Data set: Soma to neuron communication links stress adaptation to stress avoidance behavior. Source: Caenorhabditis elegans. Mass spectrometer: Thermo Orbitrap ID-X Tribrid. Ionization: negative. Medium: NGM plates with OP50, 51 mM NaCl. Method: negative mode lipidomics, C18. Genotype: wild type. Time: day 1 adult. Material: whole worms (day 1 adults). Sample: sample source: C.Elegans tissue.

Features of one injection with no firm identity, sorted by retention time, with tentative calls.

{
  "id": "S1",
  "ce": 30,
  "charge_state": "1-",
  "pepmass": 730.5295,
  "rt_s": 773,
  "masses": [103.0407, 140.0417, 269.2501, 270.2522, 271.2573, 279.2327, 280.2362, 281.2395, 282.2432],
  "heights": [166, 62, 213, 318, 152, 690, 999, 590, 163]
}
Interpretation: Best ion formula, uncertain: C40H75NO8P-. What was isolated is the M+2 isotope of that ion.

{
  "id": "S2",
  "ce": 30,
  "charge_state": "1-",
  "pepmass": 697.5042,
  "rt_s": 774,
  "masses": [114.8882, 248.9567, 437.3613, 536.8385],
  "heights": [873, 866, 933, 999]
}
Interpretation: Likely inorganic or metal-containing ion.

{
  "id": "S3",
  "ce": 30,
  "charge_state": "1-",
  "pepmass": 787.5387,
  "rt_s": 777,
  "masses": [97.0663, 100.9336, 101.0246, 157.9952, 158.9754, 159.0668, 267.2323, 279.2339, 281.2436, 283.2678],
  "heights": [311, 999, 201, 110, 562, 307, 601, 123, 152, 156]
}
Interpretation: Unassigned.

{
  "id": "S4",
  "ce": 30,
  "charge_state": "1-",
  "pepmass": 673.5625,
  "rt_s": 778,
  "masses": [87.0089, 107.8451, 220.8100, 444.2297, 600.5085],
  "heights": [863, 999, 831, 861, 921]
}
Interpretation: Likely inorganic or metal-containing ion. The spectrum may be mixed.

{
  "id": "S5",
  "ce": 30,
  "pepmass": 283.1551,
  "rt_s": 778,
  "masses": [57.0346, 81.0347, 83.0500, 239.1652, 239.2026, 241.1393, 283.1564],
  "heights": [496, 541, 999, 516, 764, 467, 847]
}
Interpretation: The ion is C15H23O5-. This scan alone may not settle the call. The spectrum may be mixed.
Peak assignments: 57.0346 C3H5O- | 81.0347 C5H5O- | 83.0500 C5H7O- | 239.1652 C14H23O3- (loss of CO2) | 283.1564 precursor

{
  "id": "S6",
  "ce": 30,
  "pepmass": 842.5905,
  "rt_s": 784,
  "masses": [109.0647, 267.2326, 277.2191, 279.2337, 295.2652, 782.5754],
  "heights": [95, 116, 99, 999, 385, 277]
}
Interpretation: C46H85NO10P-; most likely C45H84NO8P as [M+HCOO]-. No structure assigned.
Peak assignments: 267.2326 C17H31O2- | 279.2337 C18H31O2- | 295.2652 C19H35O2-

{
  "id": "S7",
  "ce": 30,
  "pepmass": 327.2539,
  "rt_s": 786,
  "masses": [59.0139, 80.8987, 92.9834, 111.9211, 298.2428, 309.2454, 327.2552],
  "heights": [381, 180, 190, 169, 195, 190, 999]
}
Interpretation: Best ion formula, uncertain: C19H35O4-. The spectrum may be mixed.

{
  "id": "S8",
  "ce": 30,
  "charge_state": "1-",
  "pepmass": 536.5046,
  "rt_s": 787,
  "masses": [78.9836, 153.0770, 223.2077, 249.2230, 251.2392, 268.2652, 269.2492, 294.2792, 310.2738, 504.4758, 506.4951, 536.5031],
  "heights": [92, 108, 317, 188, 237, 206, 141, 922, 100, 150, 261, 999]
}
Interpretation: The ion is C34H66NO3-.

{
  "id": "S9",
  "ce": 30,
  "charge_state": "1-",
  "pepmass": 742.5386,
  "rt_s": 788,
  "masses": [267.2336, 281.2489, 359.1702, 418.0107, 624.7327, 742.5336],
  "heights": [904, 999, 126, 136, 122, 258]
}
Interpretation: C41H77NO8P-; most likely C41H78NO8P as [M-H]-. No structure assigned. Class: Glycerophospholipids.
Peak assignments: 267.2336 C17H31O2- | 281.2489 C18H33O2- | 742.5336 precursor

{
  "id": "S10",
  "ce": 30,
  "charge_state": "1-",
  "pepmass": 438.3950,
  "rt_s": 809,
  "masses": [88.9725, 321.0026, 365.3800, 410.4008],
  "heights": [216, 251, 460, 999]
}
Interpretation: Best ion formula, uncertain: C27H52NO3-.
Peak assignments: 365.3800 C25H49O- (loss of C2H3NO2) | 410.4008 C26H52NO2- (loss of CO)

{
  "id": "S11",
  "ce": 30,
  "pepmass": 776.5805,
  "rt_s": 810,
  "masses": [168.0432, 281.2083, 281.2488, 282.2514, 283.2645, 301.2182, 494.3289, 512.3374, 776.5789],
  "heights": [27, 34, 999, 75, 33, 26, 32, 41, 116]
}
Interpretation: C42H83NO9P-; most likely C42H84NO9P as [M-H]-. No structure assigned. Class: Glycerophospholipids.
Peak assignments: 281.2488 C18H33O2- | 512.3374 C24H51NO8P- | 776.5789 precursor

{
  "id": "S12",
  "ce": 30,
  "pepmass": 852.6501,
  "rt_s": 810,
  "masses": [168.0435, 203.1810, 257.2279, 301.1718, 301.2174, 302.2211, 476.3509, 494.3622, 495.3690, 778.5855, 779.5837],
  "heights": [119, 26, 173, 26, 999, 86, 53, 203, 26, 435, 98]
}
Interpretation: A weak lead: SM 38:0;O4, C43H89N2O8P, [M+CH3COO]-. What was isolated is the M+1 isotope of that ion. The spectrum may be mixed.

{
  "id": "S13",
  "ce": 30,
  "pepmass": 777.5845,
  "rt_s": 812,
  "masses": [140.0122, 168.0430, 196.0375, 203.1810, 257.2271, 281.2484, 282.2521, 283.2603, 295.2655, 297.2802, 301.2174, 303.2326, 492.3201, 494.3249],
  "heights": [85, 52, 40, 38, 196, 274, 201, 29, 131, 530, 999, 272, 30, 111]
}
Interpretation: C42H83NO9P-; most likely C42H84NO9P as [M-H]-. No structure assigned. What was isolated is the M+1 isotope of that ion.

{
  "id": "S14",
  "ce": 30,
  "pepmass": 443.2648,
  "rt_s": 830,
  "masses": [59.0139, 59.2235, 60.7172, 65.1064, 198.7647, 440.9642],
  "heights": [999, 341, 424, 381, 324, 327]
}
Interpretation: Best ion formula, uncertain: C23H39O8-. Another ion of the same compound would help confirm this. Some main peaks are unassigned, so the spectrum may be mixed. The spectrum may be mixed.

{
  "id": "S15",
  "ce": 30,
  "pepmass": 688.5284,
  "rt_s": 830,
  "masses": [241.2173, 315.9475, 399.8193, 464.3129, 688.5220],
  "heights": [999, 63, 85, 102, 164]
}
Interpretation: Probably PE O-33:1, C38H76NO7P, as [M-H]-.
Peak assignments: 241.2173 C15H29O2- | 688.5220 precursor

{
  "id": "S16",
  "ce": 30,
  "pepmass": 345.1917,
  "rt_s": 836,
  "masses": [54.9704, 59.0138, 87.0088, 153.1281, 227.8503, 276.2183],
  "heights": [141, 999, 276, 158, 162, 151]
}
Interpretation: The ion is C17H29O7-. This scan alone may not settle the call. The spectrum may be mixed.
Peak assignments: 59.0138 C2H3O2- | 87.0088 C3H3O3- | 153.1281 C10H17O-

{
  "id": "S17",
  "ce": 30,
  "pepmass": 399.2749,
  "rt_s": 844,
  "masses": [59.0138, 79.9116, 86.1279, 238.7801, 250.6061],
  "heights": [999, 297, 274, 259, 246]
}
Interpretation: The ion is C22H39O6-. Some main peaks are unassigned, so the spectrum may be mixed. The spectrum may be mixed.

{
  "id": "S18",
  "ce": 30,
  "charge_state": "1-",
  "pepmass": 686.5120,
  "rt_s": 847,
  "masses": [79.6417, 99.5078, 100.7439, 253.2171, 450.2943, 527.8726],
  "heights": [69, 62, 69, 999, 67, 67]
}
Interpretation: Probably PC O-30:2, C38H74NO7P, as [M-H]-.
Peak assignments: 253.2171 C16H29O2-

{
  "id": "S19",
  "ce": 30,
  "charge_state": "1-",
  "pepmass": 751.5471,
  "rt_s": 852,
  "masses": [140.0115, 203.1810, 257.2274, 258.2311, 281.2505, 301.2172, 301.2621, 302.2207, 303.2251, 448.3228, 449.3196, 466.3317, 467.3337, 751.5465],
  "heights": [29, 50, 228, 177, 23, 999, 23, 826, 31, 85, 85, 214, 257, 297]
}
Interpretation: [M-H]- of PE O-38:5, C43H78NO7P. What was isolated is the M+1 isotope of that ion.

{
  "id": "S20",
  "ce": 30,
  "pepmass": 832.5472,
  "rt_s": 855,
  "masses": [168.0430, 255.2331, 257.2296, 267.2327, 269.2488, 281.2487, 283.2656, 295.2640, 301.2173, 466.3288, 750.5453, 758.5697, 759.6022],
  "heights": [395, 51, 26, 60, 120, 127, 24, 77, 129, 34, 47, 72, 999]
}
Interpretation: Best ion formula, uncertain: C45H80NNaO9P-. Another ion of the same compound would help confirm this. Some main peaks are unassigned, so the spectrum may be mixed. The spectrum may be mixed.

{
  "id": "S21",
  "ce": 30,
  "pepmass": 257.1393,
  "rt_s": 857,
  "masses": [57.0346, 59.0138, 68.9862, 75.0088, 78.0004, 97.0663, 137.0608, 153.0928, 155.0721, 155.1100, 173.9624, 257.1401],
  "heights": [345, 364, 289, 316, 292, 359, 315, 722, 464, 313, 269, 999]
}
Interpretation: Best ion formula, uncertain: C13H21O5-. The spectrum may be mixed.
Peak assignments: 57.0346 C3H5O- | 59.0138 C2H3O2- | 75.0088 C2H3O3- | 97.0663 C6H9O- | 137.0608 C8H9O2- | 153.0928 C9H13O2- | 155.0721 C8H11O3- | 257.1401 precursor

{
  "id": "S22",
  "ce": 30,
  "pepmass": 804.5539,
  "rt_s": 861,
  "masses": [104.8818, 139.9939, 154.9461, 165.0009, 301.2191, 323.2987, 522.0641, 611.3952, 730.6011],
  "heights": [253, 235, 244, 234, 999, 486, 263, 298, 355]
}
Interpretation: Best ion formula, uncertain: C46H79NO8P-.

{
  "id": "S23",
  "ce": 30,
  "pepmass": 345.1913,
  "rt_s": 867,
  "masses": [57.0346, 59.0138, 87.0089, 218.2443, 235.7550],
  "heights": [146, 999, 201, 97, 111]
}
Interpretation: Best ion formula, uncertain: C17H29O7-. The spectrum may be mixed.
Peak assignments: 57.0346 C3H5O- | 59.0138 C2H3O2- | 87.0089 C3H3O3-

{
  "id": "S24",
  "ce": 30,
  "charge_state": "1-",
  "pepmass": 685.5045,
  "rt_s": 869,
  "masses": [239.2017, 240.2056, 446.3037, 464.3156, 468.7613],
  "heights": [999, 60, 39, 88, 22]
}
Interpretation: Not annotated.

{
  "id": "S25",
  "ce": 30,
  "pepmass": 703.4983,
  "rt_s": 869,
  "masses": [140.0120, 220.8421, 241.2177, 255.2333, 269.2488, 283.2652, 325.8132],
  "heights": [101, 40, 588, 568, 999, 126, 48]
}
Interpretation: Ranked ion formulas (unconfirmed): C38H71O11-, score 0.16.

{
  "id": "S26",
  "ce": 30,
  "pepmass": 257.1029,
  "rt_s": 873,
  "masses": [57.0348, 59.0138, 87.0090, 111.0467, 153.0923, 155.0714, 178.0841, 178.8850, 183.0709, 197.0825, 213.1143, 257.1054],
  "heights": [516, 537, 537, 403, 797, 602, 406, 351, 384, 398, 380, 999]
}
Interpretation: Best ion formula, uncertain: C12H17O6-. The spectrum may be mixed.
Peak assignments: 57.0348 C3H5O- | 59.0138 C2H3O2- | 87.0090 C3H3O3- | 153.0923 C9H13O2- | 155.0714 C8H11O3- | 197.0825 C10H13O4- (loss of C2H4O2) | 213.1143 C11H17O4- (loss of CO2) | 257.1054 precursor

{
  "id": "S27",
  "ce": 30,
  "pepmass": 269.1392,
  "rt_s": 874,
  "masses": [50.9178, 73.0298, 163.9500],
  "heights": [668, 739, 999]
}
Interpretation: Best ion formula, uncertain: C14H21O5-. The spectrum may be mixed.

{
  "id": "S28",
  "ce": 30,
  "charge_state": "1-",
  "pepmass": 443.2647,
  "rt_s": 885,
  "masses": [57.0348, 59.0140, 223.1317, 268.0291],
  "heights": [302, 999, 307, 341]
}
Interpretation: Best ion formula, uncertain: C23H39O8-. The spectrum may be mixed.
Peak assignments: 57.0348 C3H5O- | 59.0140 C2H3O2-

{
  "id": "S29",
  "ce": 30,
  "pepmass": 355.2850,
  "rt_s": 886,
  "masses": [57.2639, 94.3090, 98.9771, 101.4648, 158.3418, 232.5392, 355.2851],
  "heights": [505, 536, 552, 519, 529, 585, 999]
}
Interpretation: The ion is C21H39O4-. This scan alone may not settle the call. Some main peaks are unassigned, so the spectrum may be mixed. The spectrum may be mixed.
